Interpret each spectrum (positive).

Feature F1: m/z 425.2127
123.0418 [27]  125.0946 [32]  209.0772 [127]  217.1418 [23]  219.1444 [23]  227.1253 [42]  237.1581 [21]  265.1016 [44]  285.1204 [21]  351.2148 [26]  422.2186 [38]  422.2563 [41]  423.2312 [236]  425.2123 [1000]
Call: Mass differences fit C2H2O3 to 351.2148. Formula: undetermined. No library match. RT = 4.4 min

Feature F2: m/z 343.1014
105.0322 [283] [C7H5O+]  140.0482 [72]  149.0591 [77] [C9H9O2+]  153.0562 [93] [C8H9O3+]  163.0766 [180] [C10H11O2+]  181.0497 [1000] [C9H9O4+]  182.0518 [72]  197.0110 [72]  215.0227 [265]  229.0765 [88]  247.0826 [139] [C10H15O7+ (loss of C5H4O2)]  285.0671 [96]  301.0953 [164] [C13H17O8+ (loss of C2H2O)]  341.1580 [120]
Call: C15H19O9+; most likely C15H20O10 as [M+H-H2O]+. No structure assigned. A better scan would help confirm this. RT = 3.7 min.
Chance of each structure for C15H20O10 [M+H-H2O]+: COc1cc(C(=O)OCC2OC(O)C(O)C(O)C2O)cc(OC)c1O, p=24%; Benzoic acid + 1O, 2MeO, O-Hex, COc1cc(C(=O)OC2OC(CO)C(O)C(O)C2O)cc(OC)c1O, p=7%; COc1cc(C(=O)OC2C(O)OC(CO)C(O)C2O)cc(OC)c1O, p=4%; COc1cc(C(=O)OC2C(O)C(O)OC(CO)C2O)cc(OC)c1O (in silico), p=3%; other, p=62%

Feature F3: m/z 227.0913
110.0371 [82]  138.0320 [98]  140.0469 [196]  153.0204 [50]  153.0547 [117] [C8H9O3+ (loss of C3H6O2)]  156.9739 [50]  171.0649 [90] [C8H11O4+ (loss of C3H4O)]  174.9857 [173]  179.0682 [52]  181.0502 [1000] [C9H9O4+ (loss of C2H6O)]  182.0537 [59]  184.9702 [172]  199.0660 [71]  217.0748 [130]
Call: C11H15O5+; most likely C11H14O5 as [M+H]+. No structure assigned. RT = 2.6 min

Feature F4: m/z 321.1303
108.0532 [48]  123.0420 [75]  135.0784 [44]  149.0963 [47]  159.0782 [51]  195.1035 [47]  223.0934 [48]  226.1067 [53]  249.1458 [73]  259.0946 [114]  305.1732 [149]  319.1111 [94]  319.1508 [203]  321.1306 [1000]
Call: Mass differences fit C6H10O5 to 159.0782. Formula: undetermined. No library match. RT = 4.0 min

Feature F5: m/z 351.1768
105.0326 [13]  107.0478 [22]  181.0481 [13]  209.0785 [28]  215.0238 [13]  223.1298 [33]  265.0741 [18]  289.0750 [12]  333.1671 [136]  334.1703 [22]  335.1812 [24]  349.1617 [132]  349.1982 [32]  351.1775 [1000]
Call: Mass differences fit H2O to 333.1671. Ranked ion formulas (unconfirmed): C14H27N2O8+, score 0.63. Top candidate: [M+H]+ of C14H26N2O8. Under C14H27N2O8+: fragments: 333.1671 C14H25N2O7+, 223.1298 C8H19N2O5+, 209.0785 C6H13N2O6+, 181.0481 C9H9O4+, 107.0478 C7H7O+, 105.0326 C7H5O+. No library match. RT = 3.6 min

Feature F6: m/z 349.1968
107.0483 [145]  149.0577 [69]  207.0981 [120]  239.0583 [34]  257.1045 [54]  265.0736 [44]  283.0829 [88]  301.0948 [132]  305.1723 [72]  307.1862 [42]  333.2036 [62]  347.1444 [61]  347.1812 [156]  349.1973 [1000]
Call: Mass differences fit C2H2O to 307.1862. Formula: undetermined. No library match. RT = 4.1 min

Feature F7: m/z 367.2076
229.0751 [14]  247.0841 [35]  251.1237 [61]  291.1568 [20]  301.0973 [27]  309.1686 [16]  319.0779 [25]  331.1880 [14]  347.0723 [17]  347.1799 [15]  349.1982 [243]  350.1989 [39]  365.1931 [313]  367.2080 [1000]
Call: Mass differences fit H2O to 349.1982. Ranked ion formulas (unconfirmed): C15H31N2O8+, score 0.56; C18H32NaO6+, score 0.12. Top candidate: [M+H]+ of C15H30N2O8. Under C15H31N2O8+: assigned ions: 349.1982 C15H29N2O7+, 331.1880 C15H27N2O6+, 309.1686 C12H25N2O7+, 291.1568 C12H23N2O6+, 251.1237 C9H19N2O6+. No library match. RT = 3.7 min

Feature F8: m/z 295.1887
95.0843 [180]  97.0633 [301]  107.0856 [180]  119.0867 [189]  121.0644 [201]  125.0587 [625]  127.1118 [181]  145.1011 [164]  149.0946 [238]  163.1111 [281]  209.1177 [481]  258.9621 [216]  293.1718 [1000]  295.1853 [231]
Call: Ranked ion formulas (unconfirmed): C17H27O4+, score 0.31. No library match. RT = 4.3 min

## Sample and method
Organism: Homo sapiens
Mass spectrometer: impact
Method: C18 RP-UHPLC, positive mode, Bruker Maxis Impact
Dataset: SEED - Disease-associated microbial species, for disease diagnosis and preventionof Type I diabetes
Tags: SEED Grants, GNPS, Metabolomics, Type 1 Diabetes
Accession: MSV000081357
